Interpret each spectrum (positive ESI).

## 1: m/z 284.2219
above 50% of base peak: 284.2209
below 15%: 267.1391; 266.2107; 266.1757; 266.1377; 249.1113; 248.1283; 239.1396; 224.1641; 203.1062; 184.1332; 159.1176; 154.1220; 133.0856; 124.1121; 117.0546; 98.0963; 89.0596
C16H30NO3+; most likely C16H29NO3 as [M+H]+. No structure assigned. Observed at 203 s.
Assigned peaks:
  284.2209 = precursor
  266.2107 = C16H28NO2+
  224.1641 = C13H22NO2+
  184.1332 = C10H18NO2+
  154.1220 = C9H16NO+
  124.1121 = C8H14N+
  117.0546 = C5H9O3+
  98.0963 = C6H12N+

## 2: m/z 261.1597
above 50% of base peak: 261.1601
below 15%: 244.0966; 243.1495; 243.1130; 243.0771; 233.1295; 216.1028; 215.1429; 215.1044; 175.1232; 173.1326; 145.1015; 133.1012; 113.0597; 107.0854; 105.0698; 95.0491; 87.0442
Tentative composition C15H21N2O2+. Observed at 214 s.

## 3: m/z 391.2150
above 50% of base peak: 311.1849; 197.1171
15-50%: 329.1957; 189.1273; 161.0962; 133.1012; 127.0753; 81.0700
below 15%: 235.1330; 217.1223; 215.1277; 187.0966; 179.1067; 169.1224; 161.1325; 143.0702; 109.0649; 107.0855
Candidate ion formulas, none certain: C19H35O6S+, score 0.63. If right, neutral C19H34O6S, [M+H]+. Under C19H35O6S+: fragments: 329.1957 C17H29O6+, 311.1849 C17H27O5+, 215.1277 C11H19O4+, 197.1171 C11H17O3+, 189.1273 C13H17O+, 187.0966 C9H15O4+, 179.1067 C11H15O2+, 169.1224 C10H17O2+, 161.1325 C12H17+, 161.0962 C11H13O+, 143.0702 C7H11O3+, 127.0753 C7H11O2+, 109.0649 C7H9O+, 107.0855 C8H11+, 81.0700 C6H9+. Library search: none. Observed at 213 s.

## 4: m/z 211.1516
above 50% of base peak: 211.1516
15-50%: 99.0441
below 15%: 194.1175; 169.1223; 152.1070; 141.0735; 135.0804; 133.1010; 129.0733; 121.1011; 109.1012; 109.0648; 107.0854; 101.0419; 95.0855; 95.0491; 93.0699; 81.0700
Ion formula C13H23S+; adduct and structure open. A better scan would help confirm this. Observed at 210 s.

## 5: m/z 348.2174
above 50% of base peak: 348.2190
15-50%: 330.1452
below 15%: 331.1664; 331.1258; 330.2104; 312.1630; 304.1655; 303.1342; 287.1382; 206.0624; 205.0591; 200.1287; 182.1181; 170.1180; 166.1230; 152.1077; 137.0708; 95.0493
Tentative composition C20H30NO4+. A better scan would help confirm this. Observed at 205 s.

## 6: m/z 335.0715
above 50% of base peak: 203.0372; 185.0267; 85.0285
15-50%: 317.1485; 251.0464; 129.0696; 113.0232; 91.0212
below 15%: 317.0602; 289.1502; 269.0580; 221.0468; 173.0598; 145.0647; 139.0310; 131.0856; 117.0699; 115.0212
Probably not a sample metabolite as such: calcium adduct ion, CaC11H21NO6S+. Observed at 203 s.

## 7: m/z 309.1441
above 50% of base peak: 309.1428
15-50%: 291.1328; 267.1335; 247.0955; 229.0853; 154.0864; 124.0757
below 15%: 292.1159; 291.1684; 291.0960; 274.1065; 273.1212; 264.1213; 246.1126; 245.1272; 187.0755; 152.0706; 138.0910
Tentative composition C15H21N2O5+. Observed at 218 s.
Assigned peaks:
  309.1428 = precursor
  274.1065 = C15H16NO4+
  267.1335 = C13H19N2O4+
  246.1126 = C14H16NO3+
  229.0853 = C14H13O3+
  187.0755 = C12H11O2+
  154.0864 = C8H12NO2+
  152.0706 = C8H10NO2+
  138.0910 = C8H12NO+
  124.0757 = C7H10NO+

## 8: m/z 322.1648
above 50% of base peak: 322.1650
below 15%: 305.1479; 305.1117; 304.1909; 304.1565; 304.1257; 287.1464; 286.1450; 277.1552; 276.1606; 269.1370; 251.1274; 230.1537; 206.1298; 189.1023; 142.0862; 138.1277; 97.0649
Tentative composition C17H24NO5+. Observed at 200 s.

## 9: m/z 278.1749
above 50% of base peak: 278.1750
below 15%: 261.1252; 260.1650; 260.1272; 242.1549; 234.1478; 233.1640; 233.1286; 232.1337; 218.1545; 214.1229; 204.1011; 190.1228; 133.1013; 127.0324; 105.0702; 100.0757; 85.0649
Ion formula C16H24NO3+; adduct and structure open. Observed at 201 s.

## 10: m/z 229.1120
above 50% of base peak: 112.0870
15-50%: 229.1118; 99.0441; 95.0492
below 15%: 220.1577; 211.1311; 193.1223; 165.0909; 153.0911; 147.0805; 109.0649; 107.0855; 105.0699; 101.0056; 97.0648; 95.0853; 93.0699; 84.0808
Small ions: 153.0911 C9H13O2+, 112.0870 C5H10N3+, 109.0649 C7H9O+, 107.0855 C8H11+, 97.0648 C6H9O+, 95.0853 C7H11+, 95.0492 C6H7O+, 93.0699 C7H9+. Candidate ion formulas, none certain: C9H17N4OS+, score 0.24. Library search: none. Observed at 200 s.

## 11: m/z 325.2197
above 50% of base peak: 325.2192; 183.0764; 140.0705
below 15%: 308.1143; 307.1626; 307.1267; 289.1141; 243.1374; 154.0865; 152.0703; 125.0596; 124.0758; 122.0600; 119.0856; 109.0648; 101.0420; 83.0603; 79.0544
Small ions: 124.0758 C7H10NO+, 122.0600 C7H8NO+, 119.0856 C9H11+, 83.0603 C4H7N2+. No confident formula. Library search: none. Observed at 203 s.

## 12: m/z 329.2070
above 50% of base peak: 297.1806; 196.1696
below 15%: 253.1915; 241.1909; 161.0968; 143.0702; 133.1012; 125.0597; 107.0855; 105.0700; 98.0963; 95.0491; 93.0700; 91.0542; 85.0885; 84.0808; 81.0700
Neutral losses: CH4O to 297.1806. Candidate ion formulas, none certain: C16H29N2O5+, score 0.77. If right, neutral C16H28N2O5, [M+H]+. Under C16H29N2O5+: fragment formulas: 297.1806 C15H25N2O4+, 241.1909 C13H25N2O2+, 196.1696 C12H22NO+, 93.0700 C7H9+. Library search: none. Observed at 211 s.

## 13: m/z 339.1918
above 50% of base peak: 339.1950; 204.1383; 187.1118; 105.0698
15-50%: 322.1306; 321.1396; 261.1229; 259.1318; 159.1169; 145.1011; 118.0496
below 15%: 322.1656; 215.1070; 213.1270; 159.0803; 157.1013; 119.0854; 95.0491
Neutral losses: NH3 to 322.1656. Candidate ion formulas, none certain: C17H27N2O5+, score 0.88. If right, neutral C17H26N2O5, [M+H]+. Under C17H27N2O5+: fragments: 322.1656 C17H24NO5+, 261.1229 C14H17N2O3+, 215.1070 C14H15O2+, 213.1270 C15H17O+, 204.1383 C13H18NO+, 187.1118 C13H15O+, 159.1169 C12H15+, 159.0803 C11H11O+, 157.1013 C12H13+, 119.0854 C9H11+, 118.0496 C4H8NO3+, 105.0698 C8H9+, 95.0491 C6H7O+. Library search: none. Observed at 208 s.

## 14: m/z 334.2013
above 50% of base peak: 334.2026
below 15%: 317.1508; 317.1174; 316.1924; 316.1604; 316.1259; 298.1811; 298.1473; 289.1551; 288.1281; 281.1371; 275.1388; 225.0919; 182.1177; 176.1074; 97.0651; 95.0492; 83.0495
Tentative composition C19H28NO4+. Observed at 207 s.

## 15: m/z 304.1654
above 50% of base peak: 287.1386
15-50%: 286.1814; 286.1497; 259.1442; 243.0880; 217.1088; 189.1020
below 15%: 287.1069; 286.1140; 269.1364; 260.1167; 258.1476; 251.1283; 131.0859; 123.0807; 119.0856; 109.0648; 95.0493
Tentative composition C16H22N3O3+. Observed at 212 s.
Assigned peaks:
  287.1386 = C16H19N2O3+
  259.1442 = C15H19N2O2+
  243.0880 = C14H13NO3+•
  217.1088 = C13H15NO2+•
  189.1020 = C11H13N2O+
  131.0859 = C10H11+
  123.0807 = C8H11O+
  119.0856 = C9H11+
  109.0648 = C7H9O+
  95.0493 = C6H7O+

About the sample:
Source given for the study: environmental samples
Acquired on: Q Exactive
Material: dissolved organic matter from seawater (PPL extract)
Extract: solid phase extraction (PPL), methanol
Method: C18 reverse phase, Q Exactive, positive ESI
Data set: Lab ETNP 2017 and 2018
